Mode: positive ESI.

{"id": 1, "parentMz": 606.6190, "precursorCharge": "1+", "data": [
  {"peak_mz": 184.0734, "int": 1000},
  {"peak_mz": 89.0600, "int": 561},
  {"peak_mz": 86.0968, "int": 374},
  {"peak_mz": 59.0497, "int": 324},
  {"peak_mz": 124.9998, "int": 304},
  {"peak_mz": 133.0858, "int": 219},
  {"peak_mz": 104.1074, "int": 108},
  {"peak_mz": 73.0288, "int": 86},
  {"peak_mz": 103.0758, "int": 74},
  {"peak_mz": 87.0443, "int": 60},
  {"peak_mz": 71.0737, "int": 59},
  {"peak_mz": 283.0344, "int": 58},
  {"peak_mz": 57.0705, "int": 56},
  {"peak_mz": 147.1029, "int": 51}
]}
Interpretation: By mass alone: 104.1074 C5H14NO+, 89.0600 C4H9O2+, 87.0443 C4H7O2+, 86.0968 C5H12N+, 73.0288 C3H5O2+, 59.0497 C3H7O+, 57.0705 C4H9+. RT 6.6 min.

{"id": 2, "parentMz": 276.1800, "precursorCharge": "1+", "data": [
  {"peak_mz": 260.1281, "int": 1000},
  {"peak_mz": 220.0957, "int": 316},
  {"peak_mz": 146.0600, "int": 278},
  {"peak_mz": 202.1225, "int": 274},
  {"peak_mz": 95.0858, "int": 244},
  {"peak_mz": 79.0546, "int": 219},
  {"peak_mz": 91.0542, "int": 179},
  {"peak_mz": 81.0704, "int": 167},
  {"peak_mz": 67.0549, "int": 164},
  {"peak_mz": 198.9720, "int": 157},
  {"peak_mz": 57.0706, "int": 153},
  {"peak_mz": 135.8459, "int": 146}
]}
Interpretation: Tentative composition C13H26NO5+. This scan alone may not settle the call. RT 6.6 min.

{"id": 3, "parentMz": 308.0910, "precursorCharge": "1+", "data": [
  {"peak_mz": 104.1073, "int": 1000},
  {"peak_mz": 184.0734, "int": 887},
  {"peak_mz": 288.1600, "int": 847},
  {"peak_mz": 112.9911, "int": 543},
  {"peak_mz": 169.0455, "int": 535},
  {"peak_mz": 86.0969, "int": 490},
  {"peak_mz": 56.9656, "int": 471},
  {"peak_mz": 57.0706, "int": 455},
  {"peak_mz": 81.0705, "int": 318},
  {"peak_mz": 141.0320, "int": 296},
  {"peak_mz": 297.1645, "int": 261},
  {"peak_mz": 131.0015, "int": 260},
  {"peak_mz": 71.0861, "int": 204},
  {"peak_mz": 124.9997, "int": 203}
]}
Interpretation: By mass alone: 104.1073 C5H14NO+, 86.0969 C5H12N+, 81.0705 C6H9+, 71.0861 C5H11+, 57.0706 C4H9+. RT 6.6 min.

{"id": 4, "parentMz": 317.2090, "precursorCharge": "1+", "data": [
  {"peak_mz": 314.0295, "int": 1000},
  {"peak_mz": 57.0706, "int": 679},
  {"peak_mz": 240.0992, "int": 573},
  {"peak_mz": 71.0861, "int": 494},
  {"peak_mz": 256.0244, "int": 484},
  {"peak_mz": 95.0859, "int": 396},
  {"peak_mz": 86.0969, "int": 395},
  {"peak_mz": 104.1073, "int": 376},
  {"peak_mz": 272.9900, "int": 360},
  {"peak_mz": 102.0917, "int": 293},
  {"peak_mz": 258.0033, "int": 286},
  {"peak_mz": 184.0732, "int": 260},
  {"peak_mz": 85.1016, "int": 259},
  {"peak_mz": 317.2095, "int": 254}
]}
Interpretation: By mass alone: 104.1073 C5H14NO+, 95.0859 C7H11+, 86.0969 C5H12N+, 85.1016 C6H13+, 71.0861 C5H11+, 57.0706 C4H9+. RT 6.6 min.

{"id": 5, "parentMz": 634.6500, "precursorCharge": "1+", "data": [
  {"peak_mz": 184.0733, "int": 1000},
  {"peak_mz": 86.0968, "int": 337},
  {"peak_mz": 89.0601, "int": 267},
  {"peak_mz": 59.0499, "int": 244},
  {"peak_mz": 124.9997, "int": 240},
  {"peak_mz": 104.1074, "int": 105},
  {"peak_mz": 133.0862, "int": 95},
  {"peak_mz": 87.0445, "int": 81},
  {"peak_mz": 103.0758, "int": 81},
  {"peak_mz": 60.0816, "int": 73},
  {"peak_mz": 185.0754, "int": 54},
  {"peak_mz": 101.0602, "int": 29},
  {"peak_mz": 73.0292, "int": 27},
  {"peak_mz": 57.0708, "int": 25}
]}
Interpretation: By mass alone: 104.1074 C5H14NO+, 89.0601 C4H9O2+, 87.0445 C4H7O2+, 86.0968 C5H12N+, 60.0816 C3H10N+, 59.0499 C3H7O+. RT 6.6 min.

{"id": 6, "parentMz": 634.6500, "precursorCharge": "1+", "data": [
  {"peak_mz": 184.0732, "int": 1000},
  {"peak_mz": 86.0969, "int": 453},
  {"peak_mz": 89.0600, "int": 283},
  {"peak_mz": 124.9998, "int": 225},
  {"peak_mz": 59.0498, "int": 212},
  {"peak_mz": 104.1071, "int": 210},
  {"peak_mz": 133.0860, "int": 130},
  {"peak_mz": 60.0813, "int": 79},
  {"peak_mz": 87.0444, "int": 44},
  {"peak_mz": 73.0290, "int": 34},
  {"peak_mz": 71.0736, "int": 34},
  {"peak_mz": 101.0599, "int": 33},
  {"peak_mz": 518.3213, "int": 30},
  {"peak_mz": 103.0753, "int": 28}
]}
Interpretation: By mass alone: 104.1071 C5H14NO+, 89.0600 C4H9O2+, 86.0969 C5H12N+, 60.0813 C3H10N+, 59.0498 C3H7O+. RT 6.6 min.

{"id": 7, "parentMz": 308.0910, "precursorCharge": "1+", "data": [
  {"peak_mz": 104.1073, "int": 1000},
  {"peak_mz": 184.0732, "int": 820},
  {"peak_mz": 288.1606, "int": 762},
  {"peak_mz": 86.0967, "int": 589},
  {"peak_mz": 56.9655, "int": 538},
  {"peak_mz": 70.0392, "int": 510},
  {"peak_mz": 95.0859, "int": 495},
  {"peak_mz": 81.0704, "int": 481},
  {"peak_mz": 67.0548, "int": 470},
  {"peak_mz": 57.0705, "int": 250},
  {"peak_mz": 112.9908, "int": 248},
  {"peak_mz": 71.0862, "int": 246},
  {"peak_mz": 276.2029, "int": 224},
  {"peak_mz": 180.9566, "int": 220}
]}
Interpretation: By mass alone: 104.1073 C5H14NO+, 95.0859 C7H11+, 86.0967 C5H12N+, 81.0704 C6H9+, 71.0862 C5H11+, 70.0392 C2H4N3+, 67.0548 C5H7+, 57.0705 C4H9+. RT 6.6 min.

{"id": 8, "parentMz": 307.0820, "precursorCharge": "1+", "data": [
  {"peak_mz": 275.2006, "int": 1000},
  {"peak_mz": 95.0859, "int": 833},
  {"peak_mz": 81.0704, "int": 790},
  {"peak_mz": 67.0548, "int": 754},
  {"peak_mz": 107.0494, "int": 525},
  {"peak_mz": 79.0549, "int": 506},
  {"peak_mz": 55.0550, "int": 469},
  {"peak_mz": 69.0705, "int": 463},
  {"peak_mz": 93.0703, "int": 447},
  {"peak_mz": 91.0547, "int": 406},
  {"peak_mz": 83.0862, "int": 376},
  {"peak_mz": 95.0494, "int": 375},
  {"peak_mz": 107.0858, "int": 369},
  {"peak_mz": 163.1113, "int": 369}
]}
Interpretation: By mass alone: 107.0858 C8H11+, 95.0859 C7H11+, 93.0703 C7H9+, 91.0547 C7H7+, 83.0862 C6H11+, 81.0704 C6H9+, 79.0549 C6H7+, 69.0705 C5H9+, 67.0548 C5H7+, 55.0550 C4H7+. RT 6.6 min.

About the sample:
Species: Papio
Acquired on: Q Exactive
Preparation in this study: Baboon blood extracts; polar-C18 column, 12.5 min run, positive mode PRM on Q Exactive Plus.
Material: blood
Method: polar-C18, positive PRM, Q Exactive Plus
Dataset: Massive UTEP BB Pos PRM 04192019
